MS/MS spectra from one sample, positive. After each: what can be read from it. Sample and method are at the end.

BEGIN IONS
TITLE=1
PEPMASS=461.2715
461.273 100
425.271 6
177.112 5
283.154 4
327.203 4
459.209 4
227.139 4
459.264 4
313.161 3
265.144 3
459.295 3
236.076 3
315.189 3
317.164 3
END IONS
Best ion formula, uncertain: C21H42NaO9+. The call may need more than this one scan. Observed at 4.4 min.

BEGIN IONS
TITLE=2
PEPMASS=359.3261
240.232 100 C15H30NO+
359.327 74 C20H43N2O3+ precursor
241.234 16
183.176 2
END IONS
[M]+ of C20H43N2O3; probably CCCCCCCCCCCC(=O)NCCC[N+](C)(C)CC(O)CO or a near isomer. (p = 0.74). Observed at 4.4 min.
Structure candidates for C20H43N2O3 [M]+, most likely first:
CCCCCCCCCCCC(=O)NCCC[N+](C)(C)CC(O)CO 0.74
none of these 0.26

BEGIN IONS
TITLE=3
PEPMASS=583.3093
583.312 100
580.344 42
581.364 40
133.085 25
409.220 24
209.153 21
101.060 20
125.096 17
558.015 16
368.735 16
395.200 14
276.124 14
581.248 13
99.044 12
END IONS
By mass alone: 133.085 C6H13O3+, 125.096 C8H13O+, 101.060 C5H9O2+, 99.044 C5H7O2+. No confident formula. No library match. Observed at 4.4 min.
